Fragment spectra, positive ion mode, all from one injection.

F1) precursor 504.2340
86.0966 73 C5H12N+
137.0598 165 C8H9O2+
145.0285 291 C9H5O2+
147.0441 67 C9H7O2+
175.0391 85 C10H7O3+
177.0548 999 C10H9O3+
201.0547 229 C12H9O3+
289.1179 362 C15H17N2O4+
325.1069 116 C19H17O5+
355.1181 111 C20H19O6+
Interpretation: Best ion formula, uncertain: C25H34N3O8+. RT = 2.0 min

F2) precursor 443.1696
89.0598 293 C4H9O2+
107.0492 159 C7H7O+
167.0704 330 C9H11O3+
175.0756 155 C11H11O2+
187.0757 149 C12H11O2+
229.0860 165 C14H13O3+
339.1234 395 C20H19O5+
351.1243 167 C21H19O5+ (C3H8O3 lost)
368.1247 197 C21H20O6+•
383.1494 999 C22H23O6+ (C2H4O2 lost)
Interpretation: Best ion formula, uncertain: C24H27O8+. RT = 2.7 min

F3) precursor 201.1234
86.0965 54 C5H12N+
98.0601 105 C5H8NO+
126.0914 602 C7H12NO+ (C2H5NO2 lost)
130.0653 40 C9H8N+ (H9NO3 lost)
146.0602 56
155.0340 58
169.0973 999 C8H13N2O2+ (CH4O lost)
170.1005 38
174.0551 78
201.1235 132 precursor
Interpretation: C9H17N2O3+; most likely C9H16N2O3 as [M+H]+. No structure assigned. RT = 1.8 min.
Structure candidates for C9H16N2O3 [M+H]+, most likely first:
  methyl N-[3-(2-oxopyrrolidin-1-yl)propyl]carbamate, COC(=O)NCCCN1CCCC1=O: 0.43
  not listed: 0.57

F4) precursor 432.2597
70.0654 173
72.0811 690
85.0286 126 C4H5O2+
86.0965 999
116.0707 113
124.0394 101
129.1024 117
132.0446 117
167.0705 102 C9H11O3+
177.0549 257 C10H9O3+
Interpretation: Best ion formula, uncertain: C21H38NO8+. This scan alone may not settle the call. RT = 1.7 min

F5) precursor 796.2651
109.0285 52 C6H5O2+
127.0390 103 C6H7O3+
137.0598 31
145.0284 115 C9H5O2+
153.0548 24
177.0547 999 C10H9O3+
178.0583 50
285.0761 18
303.0860 137 C16H15O6+
515.1550 42 C26H27O11+
Interpretation: C36H46NO19+; most likely C36H42O19 as [M+NH4]+. No structure assigned. RT = 2.8 min.
Structure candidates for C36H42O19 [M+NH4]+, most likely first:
  Smilaside a, COc1cc(C=CC(=O)OCC2OC(CO)(OC3OC(COC(C)=O)C(OC(C)=O)C(O)C3O)C(OC(=O)C=Cc3ccc(O)c(OC)c3)C2O)ccc1O: 0.13
  COc1cc(C=CC(=O)OCC2OC(CO)(OC3OC(COC(C)=O)C(O)C(O)C3OC(C)=O)C(OC(=O)C=Cc3ccc(O)c(OC)c3)C2O)ccc1O: 0.08
  COc1cc(C=CC(=O)OCC2OC(CO)(OC3OC(COC(C)=O)C(O)C(OC(C)=O)C3O)C(OC(=O)C=Cc3ccc(O)c(OC)c3)C2O)ccc1O: 0.03
  not listed: 0.76

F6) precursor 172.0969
69.0702 999 C5H9+
86.0965 827 C5H12N+ (C3H2O3 lost)
97.0649 950 C6H9O+ (C2H5NO2 lost)
104.0343 911 C3H6NO3+ (C5H8 lost)
130.9666 357
131.9299 339
148.9772 748
149.9405 891
150.0142 421
172.0968 627 precursor
Interpretation: Best ion formula, uncertain: C8H14NO3+. May be an in-source fragment. RT = 1.7 min

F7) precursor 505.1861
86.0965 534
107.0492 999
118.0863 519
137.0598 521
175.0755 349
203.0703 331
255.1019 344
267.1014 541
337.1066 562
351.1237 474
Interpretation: Small ions: 118.0863 C5H12NO2+, 86.0965 C5H12N+. Commonly read as 86.0965 (leucine or isoleucine immonium), though other structures fit. RT = 2.7 min

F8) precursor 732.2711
137.0598 47 C8H9O2+
145.0285 108 C9H5O2+
147.0441 106 C9H7O2+
175.0391 276 C10H7O3+
177.0548 772 C10H9O3+
207.0654 999 C11H11O4+
208.0688 55
321.0967 41 C16H17O7+
351.1081 46 C17H19O8+
369.1183 47 C17H21O9+
Interpretation: Best ion formula, uncertain: C32H46NO18+. RT = 1.9 min

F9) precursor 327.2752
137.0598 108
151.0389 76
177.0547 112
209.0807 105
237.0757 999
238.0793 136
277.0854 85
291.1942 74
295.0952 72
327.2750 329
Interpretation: The ion is C17H35N4O2+. This scan alone may not settle the call. Much of the strong signal is not assigned to this ion. RT = 2.6 min

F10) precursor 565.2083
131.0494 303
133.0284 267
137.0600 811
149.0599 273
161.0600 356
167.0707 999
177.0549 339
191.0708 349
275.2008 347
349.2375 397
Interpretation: Unknown. RT = 3.0 min

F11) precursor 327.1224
81.0701 807 C6H9+
93.0700 584 C7H9+
95.0857 635 C7H11+
97.1013 821 C7H13+
121.1014 500 C9H13+
123.0805 999 C8H11O+
125.0963 881 C8H13O+
189.1125 580
273.1849 625
291.1934 628
Interpretation: Best ion formula, uncertain: C19H19O5+. The call may need more than this one scan. RT = 3.1 min.
Structure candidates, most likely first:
  COc1cc(C2Oc3ccc(C=CC=O)cc3C2CO)ccc1O as [M+H]+: 0.12
  COc1cc(C2Oc3c(O)cc(C=CCO)cc3C2CO)ccc1O as [M+H-H2O]+: 0.04
  not listed: 0.84

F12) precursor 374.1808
107.0492 210 C7H7O+
127.0754 88 C7H11O2+
135.0803 118 C9H11O+
137.0598 394 C8H9O2+
151.0391 157 C8H7O3+
163.0756 575 C10H11O2+
167.0703 187 C9H11O3+
168.0739 85
175.0759 100 C11H11O2+
195.1018 999 C11H15O3+
Interpretation: C17H28NO8+; most likely C17H24O8 as [M+NH4]+. No structure assigned. RT = 2.5 min.
Structure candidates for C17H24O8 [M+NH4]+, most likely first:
  Acantrifoside E, CC=Cc1cc(OC)c(OC2OC(CO)C(O)C(O)C2O)c(OC)c1: 0.15
  4-allyl-2,6-dimethoxyphenyl glucoside, C=CCc1cc(OC)c(OC2OC(CO)C(O)C(O)C2O)c(OC)c1: 0.07
  COCC=Cc1ccc(OC2OC(CO)C(O)C(O)C2O)c(OC)c1: 0.03
  not listed: 0.75

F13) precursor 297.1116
97.0664 98
143.0495 90 C10H7O+
171.0443 234 C11H7O2+
191.0858 102 C15H11+
195.1498 184
209.0967 93 C15H13O+ (C3H4O3 lost)
219.0808 398 C16H11O+ (C2H6O3 lost)
237.0914 405 C16H13O2+ (C2H4O2 lost)
247.0754 361 C17H11O2+ (CH6O2 lost)
265.0859 999 C17H13O3+ (CH4O lost)
Interpretation: Tentatively COC(=O)C=Cc1ccc(C=Cc2ccc(O)c(O)c2)cc1 (C18H16O4, [M+H]+). RT = 3.2 min.
Structure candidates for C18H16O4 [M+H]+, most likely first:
  COC(=O)C=Cc1ccc(C=Cc2ccc(O)c(O)c2)cc1: 0.68
  not listed: 0.32

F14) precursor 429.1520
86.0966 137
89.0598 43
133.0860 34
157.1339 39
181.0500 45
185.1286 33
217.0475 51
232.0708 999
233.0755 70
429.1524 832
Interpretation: Small ions: 86.0966 C5H12N+. RT = 2.3 min

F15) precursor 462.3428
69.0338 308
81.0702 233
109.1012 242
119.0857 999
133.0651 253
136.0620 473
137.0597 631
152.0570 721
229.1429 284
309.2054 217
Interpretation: Small ions: 119.0857 C9H11+, 109.1012 C8H13+, 81.0702 C6H9+, 69.0338 C4H5O+. RT = 3.1 min

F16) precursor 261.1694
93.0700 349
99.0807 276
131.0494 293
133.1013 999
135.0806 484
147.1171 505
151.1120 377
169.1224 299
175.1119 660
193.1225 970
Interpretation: Small ions: 147.1171 C11H15+, 99.0807 C6H11O+. RT = 2.3 min

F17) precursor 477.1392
327.0863 999 C18H15O6+
328.0896 90
353.1026 121 C20H17O6+
357.0972 380 C19H17O7+
367.1182 138 C21H19O6+
381.0973 366 C21H17O7+ (C2H8O4 lost)
405.0967 102 C23H17O7+ (H8O4 lost)
411.1077 131 C22H19O8+ (CH6O3 lost)
423.1076 145 C23H19O8+ (3 H2O lost)
441.1181 155 C23H21O9+ (2 H2O lost)
Interpretation: [M+H]+ of C23H24O11; probably COc1cc(-c2cc(=O)c3c(O)c(C4OC(CO)C(O)C(O)C4O)c(OC)cc3o2)ccc1O or a near isomer. RT = 2.2 min

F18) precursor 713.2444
137.0598 93 C8H9O2+
145.0285 390 C9H5O2+
149.0598 112 C9H9O2+
175.0391 119 C10H7O3+
177.0547 999 C10H9O3+
183.0654 112 C9H11O4+
201.0547 374 C12H9O3+
207.0653 117 C11H11O4+
209.0809 246 C11H13O4+
219.0653 127 C12H11O4+
Interpretation: Best ion formula, uncertain: C36H41O15+. RT = 2.2 min

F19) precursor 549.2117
111.0441 216 C6H7O2+
119.0492 231 C8H7O+
153.0547 999 C8H9O3+
167.0704 321 C9H11O3+
174.0676 271 C11H10O2+•
229.0859 199 C14H13O3+
251.1065 235 C17H15O2+
307.0959 581 C19H15O4+
339.1229 563 C20H19O5+
340.1299 245 C20H20O5+•
Interpretation: Best ion formula, uncertain: C31H33O9+. RT = 2.6 min

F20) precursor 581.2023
111.0443 180 C6H7O2+
121.0286 134 C7H5O2+
125.0599 114 C7H9O2+
151.0392 492 C8H7O3+
153.0548 999 C8H9O3+
245.0808 168 C14H13O4+
267.1016 139 C17H15O3+
295.0963 220 C18H15O4+
323.0916 959 C19H15O5+
355.1182 795 C20H19O6+
Interpretation: Best ion formula, uncertain: C31H33O11+. RT = 3.0 min

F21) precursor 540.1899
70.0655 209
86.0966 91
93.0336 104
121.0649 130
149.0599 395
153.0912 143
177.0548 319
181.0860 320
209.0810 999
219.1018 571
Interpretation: Small ions: 93.0336 C6H5O+, 86.0966 C5H12N+, 70.0655 C4H8N+. Commonly read as 70.0655 (proline immonium), though other structures fit. RT = 2.1 min

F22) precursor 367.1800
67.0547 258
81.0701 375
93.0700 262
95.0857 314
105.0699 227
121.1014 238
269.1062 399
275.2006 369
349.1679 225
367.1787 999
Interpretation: Ranked ion formulas (unconfirmed): C17H27N4O3S+, score 0.34. Small ions: 121.1014 C9H13+, 105.0699 C8H9+, 95.0857 C7H11+, 93.0700 C7H9+, 81.0701 C6H9+, 67.0547 C5H7+. RT = 3.0 min

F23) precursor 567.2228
153.0547 494 C8H9O3+
161.0598 182 C10H9O2+
167.0704 999 C9H11O3+
175.0754 252 C11H11O2+
187.0754 310 C12H11O2+
307.0960 206 C19H15O4+
309.1113 139 C19H17O4+
339.1229 548 C20H19O5+
341.1386 175 C20H21O5+
351.1233 164 C21H19O5+
Interpretation: Best ion formula, uncertain: C31H35O10+. RT = 2.6 min

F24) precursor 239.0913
91.0542 72 C7H7+ benzyl/tropylium
119.0492 228 C8H7O+
142.0864 46
147.0441 272 C9H7O2+ coumaroyl acylium
157.0399 22
175.0391 786 C10H7O3+ (C2H8O2 lost)
176.0424 45
192.0419 56
207.0653 999 C11H11O4+ (CH4O lost)
208.0687 61
Interpretation: [M+H]+ of C12H14O5, probably Methyl sinapate, COC(=O)C=Cc1cc(OC)c(O)c(OC)c1. RT = 2.8 min.
Structure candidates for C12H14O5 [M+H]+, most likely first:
  Methyl sinapate, COC(=O)C=Cc1cc(OC)c(O)c(OC)c1: 0.76
  methyl 5-hydroxy-4-methoxy-2-(1-methoxyethenyl)benzoate, C=C(OC)c1cc(OC)c(O)cc1C(=O)OC: 0.07
  not listed: 0.17

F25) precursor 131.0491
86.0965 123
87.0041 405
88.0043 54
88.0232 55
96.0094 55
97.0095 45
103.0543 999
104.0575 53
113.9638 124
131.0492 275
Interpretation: Neutral losses: CO to 103.0543. Small ions: 103.0543 C8H7+. RT = 2.7 min

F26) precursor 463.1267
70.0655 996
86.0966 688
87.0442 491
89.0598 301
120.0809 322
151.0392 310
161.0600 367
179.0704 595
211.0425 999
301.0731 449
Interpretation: Ranked ion formulas (unconfirmed): C21H24N2O8P+, score 0.18. Neutral losses: C6H10O5 to 301.0731. Small ions: 120.0809 C8H10N+, 89.0598 C4H9O2+, 87.0442 C4H7O2+, 86.0966 C5H12N+, 70.0655 C4H8N+. Commonly read as 120.0809 (phenylalanine immonium), 89.0598 (polyethylene glycol unit), 86.0966 (leucine or isoleucine immonium), though other structures fit. RT = 1.9 min

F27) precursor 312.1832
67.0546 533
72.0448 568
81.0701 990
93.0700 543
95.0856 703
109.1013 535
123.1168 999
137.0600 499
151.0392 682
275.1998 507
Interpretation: Small ions: 123.1168 C9H15+, 109.1013 C8H13+, 95.0856 C7H11+, 93.0700 C7H9+, 81.0701 C6H9+, 72.0448 C3H6NO+, 67.0546 C5H7+. RT = 2.9 min

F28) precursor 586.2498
131.0492 999 C9H7O+
149.0598 240 C9H9O2+
161.0598 464 C10H9O2+
163.0754 739 C10H11O2+
167.0704 307 C9H11O3+
177.0547 252 C10H9O3+
181.0860 199 C10H13O3+
187.0754 197 C12H11O2+
205.0860 313 C12H13O3+
209.0809 832 C11H13O4+
Interpretation: [M+NH4]+ of C27H36O13; a weak lead is COc1cc(C=CCO)ccc1OC(CO)C(OC1OC(CO)C(O)C(O)C1O)c1cc(OC)c(O)c(OC)c1 or something close to it. RT = 1.8 min.
Structure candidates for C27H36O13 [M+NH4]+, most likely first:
  COc1cc(C=CCO)ccc1OC(CO)C(OC1OC(CO)C(O)C(O)C1O)c1cc(OC)c(O)c(OC)c1: 0.15
  COc1cc(C=CCO)ccc1OC(CO)C(O)c1cc(OC)c(OC2OC(CO)C(O)C(O)C2O)c(OC)c1: 0.07
  Guaiacylglycerol beta-sinapyl ether 7-O-glucoside, COc1cc(C(OC2OC(CO)C(O)C(O)C2O)C(CO)Oc2c(OC)cc(C=CCO)cc2OC)ccc1O: 0.04
  Citrusin B, COc1cc(C(O)C(CO)Oc2c(OC)cc(C=CCO)cc2OC)ccc1OC1OC(CO)C(O)C(O)C1O: 0.03
  not listed: 0.71

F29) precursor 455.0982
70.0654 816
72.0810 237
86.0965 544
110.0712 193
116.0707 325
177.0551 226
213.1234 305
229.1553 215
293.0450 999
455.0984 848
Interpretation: Neutral losses: C6H10O5 to 293.0450. Small ions: 116.0707 C5H10NO2+, 110.0712 C5H8N3+, 86.0965 C5H12N+, 72.0810 C4H10N+, 70.0654 C4H8N+. Commonly read as 110.0712 (histidine immonium), 86.0965 (leucine or isoleucine immonium), 70.0654 (proline immonium), though other structures fit. RT = 1.9 min

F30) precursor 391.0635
105.0335 999 C7H5O+
106.0368 122
141.0183 95 C6H5O4+
149.0235 75 C8H5O3+
151.0390 103 C8H7O3+
173.0210 127 C8H6NaO3+
179.0703 566 C10H11O3+
180.0737 108
197.0809 363 C10H13O4+
198.0843 76
Interpretation: Best ion formula, uncertain: C16H16NaO10+. Another ion of the same compound would help confirm this. RT = 1.9 min

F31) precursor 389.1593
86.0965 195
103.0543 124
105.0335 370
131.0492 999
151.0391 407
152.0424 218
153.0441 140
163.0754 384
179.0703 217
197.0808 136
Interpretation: Small ions: 103.0543 C8H7+, 86.0965 C5H12N+. Commonly read as 86.0965 (leucine or isoleucine immonium), though other structures fit. RT = 1.8 min

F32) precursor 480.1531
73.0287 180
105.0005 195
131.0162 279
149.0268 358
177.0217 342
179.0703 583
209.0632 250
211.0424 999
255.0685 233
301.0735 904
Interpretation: Ranked ion formulas (unconfirmed): C19H30NO11S+, score 0.32. Small ions: 73.0287 C3H5O2+. RT = 1.9 min

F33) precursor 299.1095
69.0338 160 C4H5O+
83.0493 65 C5H7O+
85.0285 51 C4H5O2+
107.0855 105 C8H11+
111.0441 53 C6H7O2+
129.0546 85 C6H9O3+
135.0805 197 C9H11O+
195.0629 228 C8H12NaO4+
213.0735 346 C8H14NaO5+ (C4H6O2 lost)
299.1098 999 precursor
Interpretation: Tentatively 3R-[3R-(3R-Hydroxybutyryloxy)-butyryloxy)buteric acid, CC(O)CC(=O)OC(C)CC(=O)OC(C)CC(=O)O (C12H20O7, [M+Na]+). RT = 2.2 min.
Structure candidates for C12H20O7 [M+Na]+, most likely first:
  3R-[3R-(3R-Hydroxybutyryloxy)-butyryloxy)buteric acid, CC(O)CC(=O)OC(C)CC(=O)OC(C)CC(=O)O: 0.69
  not listed: 0.31

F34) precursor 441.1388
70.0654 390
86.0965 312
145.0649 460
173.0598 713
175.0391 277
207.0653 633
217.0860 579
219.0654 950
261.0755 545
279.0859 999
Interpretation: Neutral losses: C6H10O5 to 279.0859, C6H12O6 to 261.0755. Small ions: 86.0965 C5H12N+, 70.0654 C4H8N+. Commonly read as 86.0965 (leucine or isoleucine immonium), 70.0654 (proline immonium), though other structures fit. RT = 2.1 min

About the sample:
Source given for the study: environmental samples
MS platform: Q Exactive
Preparation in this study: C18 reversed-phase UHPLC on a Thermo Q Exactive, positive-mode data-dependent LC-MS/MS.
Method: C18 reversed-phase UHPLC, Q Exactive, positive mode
Study: EMP 500 Metabolomics
